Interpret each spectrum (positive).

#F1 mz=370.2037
81.069 78 C6H9+
86.006 87 C3H4NS+
91.052 101 C7H7+
93.069 86 C7H9+
95.085 111 C7H11+
105.069 116 C8H9+
107.086 138 C8H11+
116.071 85 C5H10NO2+
119.085 193 C9H11+
121.100 78 C9H13+
131.015 118 C5H7O2S+
132.011 999 C4H6NO2S+
133.101 169 C10H13+
146.027 119 C5H8NO2S+
160.041 96 C6H10NO2S+
189.164 119 C14H21+
221.135 107 C14H21S+
264.178 295 C16H26NS+
310.183 570 C17H28NO2S+ (C2H4O2 lost)
324.199 374 C18H30NO2S+ (CH2O2 lost)
325.199 75
370.202 235 C19H32NO4S+ precursor
Result: C19H32NO4S+; most likely C19H31NO4S as [M+H]+. No structure assigned. tR 5.3 min.

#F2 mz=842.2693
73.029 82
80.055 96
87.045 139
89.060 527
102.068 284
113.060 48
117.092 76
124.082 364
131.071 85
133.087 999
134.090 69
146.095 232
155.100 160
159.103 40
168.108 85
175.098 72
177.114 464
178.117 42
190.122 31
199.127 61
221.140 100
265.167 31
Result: By mass alone: 117.092 C6H13O2+, 89.060 C4H9O2+, 87.045 C4H7O2+, 73.029 C3H5O2+. tR 5.0 min.

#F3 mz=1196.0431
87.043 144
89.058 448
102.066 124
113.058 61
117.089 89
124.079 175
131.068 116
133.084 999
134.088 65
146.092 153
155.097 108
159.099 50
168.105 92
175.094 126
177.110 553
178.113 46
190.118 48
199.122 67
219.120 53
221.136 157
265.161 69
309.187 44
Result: By mass alone: 89.058 C4H9O2+, 87.043 C4H7O2+. tR 5.0 min.

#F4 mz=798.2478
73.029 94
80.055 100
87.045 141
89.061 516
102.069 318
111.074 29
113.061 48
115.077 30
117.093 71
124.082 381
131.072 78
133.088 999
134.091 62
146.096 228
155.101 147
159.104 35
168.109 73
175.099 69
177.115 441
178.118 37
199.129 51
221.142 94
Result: By mass alone: 89.061 C4H9O2+, 87.045 C4H7O2+, 73.029 C3H5O2+. tR 5.0 min.

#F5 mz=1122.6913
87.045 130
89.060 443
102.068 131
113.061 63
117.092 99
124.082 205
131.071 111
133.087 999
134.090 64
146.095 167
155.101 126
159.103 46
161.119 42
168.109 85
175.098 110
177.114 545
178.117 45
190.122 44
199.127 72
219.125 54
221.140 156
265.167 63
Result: By mass alone: 117.092 C6H13O2+, 113.061 C6H9O2+, 89.060 C4H9O2+, 87.045 C4H7O2+. tR 5.0 min.

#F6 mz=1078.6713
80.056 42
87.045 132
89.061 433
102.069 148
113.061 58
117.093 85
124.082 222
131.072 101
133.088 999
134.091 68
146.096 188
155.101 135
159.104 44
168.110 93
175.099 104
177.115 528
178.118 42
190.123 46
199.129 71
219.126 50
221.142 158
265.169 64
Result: By mass alone: 146.096 C10H12N+, 89.061 C4H9O2+, 87.045 C4H7O2+. tR 5.0 min.

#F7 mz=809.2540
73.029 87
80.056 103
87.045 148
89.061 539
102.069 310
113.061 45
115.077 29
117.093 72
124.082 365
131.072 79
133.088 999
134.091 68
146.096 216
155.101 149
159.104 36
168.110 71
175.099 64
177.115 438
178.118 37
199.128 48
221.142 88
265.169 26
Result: By mass alone: 89.061 C4H9O2+, 87.045 C4H7O2+, 73.029 C3H5O2+. tR 5.0 min.

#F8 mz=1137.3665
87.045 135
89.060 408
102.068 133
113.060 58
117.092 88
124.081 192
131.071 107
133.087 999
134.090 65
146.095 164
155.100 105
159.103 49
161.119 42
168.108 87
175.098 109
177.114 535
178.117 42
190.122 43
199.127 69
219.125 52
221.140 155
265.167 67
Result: By mass alone: 117.092 C6H13O2+, 113.060 C6H9O2+, 89.060 C4H9O2+, 87.045 C4H7O2+. tR 5.0 min.

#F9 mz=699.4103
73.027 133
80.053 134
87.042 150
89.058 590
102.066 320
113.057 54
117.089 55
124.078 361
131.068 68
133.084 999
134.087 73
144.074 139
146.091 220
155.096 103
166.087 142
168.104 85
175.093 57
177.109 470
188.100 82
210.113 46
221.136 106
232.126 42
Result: By mass alone: 144.074 C5H10N3O2+, 89.058 C4H9O2+, 87.042 C4H7O2+, 73.027 C3H5O2+. tR 5.2 min.

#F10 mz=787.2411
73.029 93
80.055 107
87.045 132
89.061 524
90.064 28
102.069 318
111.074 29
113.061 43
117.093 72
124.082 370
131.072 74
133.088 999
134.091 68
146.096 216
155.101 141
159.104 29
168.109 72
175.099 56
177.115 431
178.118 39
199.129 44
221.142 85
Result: By mass alone: 146.096 C10H12N+, 89.061 C4H9O2+, 87.045 C4H7O2+, 73.029 C3H5O2+. tR 5.0 min.

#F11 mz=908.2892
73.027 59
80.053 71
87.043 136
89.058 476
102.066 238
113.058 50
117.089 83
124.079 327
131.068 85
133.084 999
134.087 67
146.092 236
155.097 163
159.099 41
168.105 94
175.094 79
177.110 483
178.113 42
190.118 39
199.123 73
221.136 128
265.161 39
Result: By mass alone: 89.058 C4H9O2+, 87.043 C4H7O2+, 73.027 C3H5O2+. tR 5.0 min.

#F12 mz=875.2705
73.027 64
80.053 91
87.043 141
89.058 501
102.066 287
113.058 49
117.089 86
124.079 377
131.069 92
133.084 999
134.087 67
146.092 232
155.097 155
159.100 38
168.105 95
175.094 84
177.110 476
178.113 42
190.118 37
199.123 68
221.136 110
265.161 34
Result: By mass alone: 89.058 C4H9O2+, 87.043 C4H7O2+, 73.027 C3H5O2+. tR 5.0 min.

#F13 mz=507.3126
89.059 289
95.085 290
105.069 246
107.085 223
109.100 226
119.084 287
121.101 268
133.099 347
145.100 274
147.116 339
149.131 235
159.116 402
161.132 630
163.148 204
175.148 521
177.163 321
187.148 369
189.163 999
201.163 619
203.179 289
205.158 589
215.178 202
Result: Ranked ion formulas (unconfirmed): C32H43O5+, score 0.60; C25H47O10+, score 0.35. Assuming C32H43O5+: main product ions: 215.178 C16H23+, 205.158 C14H21O+, 203.179 C15H23+, 201.163 C15H21+, 189.163 C14H21+, 187.148 C14H19+, 177.163 C13H21+, 175.148 C13H19+, 163.148 C12H19+, 161.132 C12H17+, 159.116 C12H15+, 149.131 C11H17+, 147.116 C11H15+, 145.100 C11H13+, 133.099 C10H13+, 121.101 C9H13+, 119.084 C9H11+, 109.100 C8H13+, 107.085 C8H11+, 105.069 C8H9+, 95.085 C7H11+. tR 5.4 min.

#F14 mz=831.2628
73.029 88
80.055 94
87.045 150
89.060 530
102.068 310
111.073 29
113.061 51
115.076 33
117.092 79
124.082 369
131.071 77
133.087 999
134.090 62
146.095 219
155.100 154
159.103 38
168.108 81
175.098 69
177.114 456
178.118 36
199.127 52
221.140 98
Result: By mass alone: 117.092 C6H13O2+, 113.061 C6H9O2+, 89.060 C4H9O2+, 87.045 C4H7O2+, 73.029 C3H5O2+. tR 5.0 min.

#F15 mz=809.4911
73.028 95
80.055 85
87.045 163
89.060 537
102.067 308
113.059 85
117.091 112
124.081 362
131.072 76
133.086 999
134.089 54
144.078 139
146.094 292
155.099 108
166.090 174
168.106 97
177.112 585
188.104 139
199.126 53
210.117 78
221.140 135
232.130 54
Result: By mass alone: 89.060 C4H9O2+, 87.045 C4H7O2+, 73.028 C3H5O2+. tR 5.3 min.

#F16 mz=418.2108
97.064 36
107.083 47
119.087 34
123.079 81
130.064 999 C9H8N+
131.066 99
133.102 48 C10H13+
135.114 37
145.102 45
152.071 39
188.107 43 C12H14NO+
229.133 287 C14H17N2O+
230.136 58
261.157 75 C15H21N2O2+
271.142 62 C16H19N2O2+
273.154 57
289.153 756 C16H21N2O3+
290.157 116
301.153 347 C17H21N2O3+
302.158 53
376.285 45
416.305 40
Result: C25H28N3O3+; most likely C25H27N3O3 as [M+H]+. No structure assigned. tR 5.5 min.

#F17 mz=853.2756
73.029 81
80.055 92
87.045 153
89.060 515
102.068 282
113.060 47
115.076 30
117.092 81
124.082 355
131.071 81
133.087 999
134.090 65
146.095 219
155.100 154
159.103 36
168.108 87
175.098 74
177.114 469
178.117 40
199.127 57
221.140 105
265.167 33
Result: By mass alone: 117.092 C6H13O2+, 89.060 C4H9O2+, 87.045 C4H7O2+, 73.029 C3H5O2+. tR 5.0 min.

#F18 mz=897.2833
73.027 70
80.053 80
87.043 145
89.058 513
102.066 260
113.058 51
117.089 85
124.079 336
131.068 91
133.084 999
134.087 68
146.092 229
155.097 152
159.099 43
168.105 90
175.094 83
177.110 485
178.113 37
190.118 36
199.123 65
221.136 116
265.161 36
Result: By mass alone: 89.058 C4H9O2+, 87.043 C4H7O2+, 73.027 C3H5O2+. tR 5.0 min.

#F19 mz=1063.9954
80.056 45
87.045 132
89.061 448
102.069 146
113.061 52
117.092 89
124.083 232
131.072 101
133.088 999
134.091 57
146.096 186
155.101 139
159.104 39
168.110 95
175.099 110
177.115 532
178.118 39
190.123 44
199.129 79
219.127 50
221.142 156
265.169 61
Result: By mass alone: 146.096 C10H12N+, 89.061 C4H9O2+, 87.045 C4H7O2+. tR 5.0 min.

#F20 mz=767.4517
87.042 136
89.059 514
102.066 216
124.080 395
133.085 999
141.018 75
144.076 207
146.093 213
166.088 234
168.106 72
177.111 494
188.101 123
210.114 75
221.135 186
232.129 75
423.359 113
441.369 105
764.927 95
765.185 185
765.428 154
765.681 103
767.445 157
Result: By mass alone: 89.059 C4H9O2+, 87.042 C4H7O2+. tR 5.5 min.

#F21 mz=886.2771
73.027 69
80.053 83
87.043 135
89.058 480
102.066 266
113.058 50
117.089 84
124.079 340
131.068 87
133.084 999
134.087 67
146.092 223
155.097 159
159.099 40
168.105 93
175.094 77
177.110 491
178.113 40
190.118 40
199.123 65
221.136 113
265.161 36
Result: By mass alone: 89.058 C4H9O2+, 87.043 C4H7O2+, 73.027 C3H5O2+. tR 5.0 min.

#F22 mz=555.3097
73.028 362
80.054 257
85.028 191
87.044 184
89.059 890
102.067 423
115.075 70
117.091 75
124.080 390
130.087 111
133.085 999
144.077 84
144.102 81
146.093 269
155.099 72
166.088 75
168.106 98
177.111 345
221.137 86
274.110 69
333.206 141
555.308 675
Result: By mass alone: 89.059 C4H9O2+, 87.044 C4H7O2+, 73.028 C3H5O2+. tR 5.4 min.

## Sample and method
Source: Homo sapiens
Acquired on: maXis
Study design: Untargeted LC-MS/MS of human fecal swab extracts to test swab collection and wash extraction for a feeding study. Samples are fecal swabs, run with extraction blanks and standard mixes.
Method: C18 RP-UHPLC, positive ESI, Bruker maXis Impact HD
Extract: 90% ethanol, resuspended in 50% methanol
Material: feces (swab extract)
Dataset: feeding study
Accession: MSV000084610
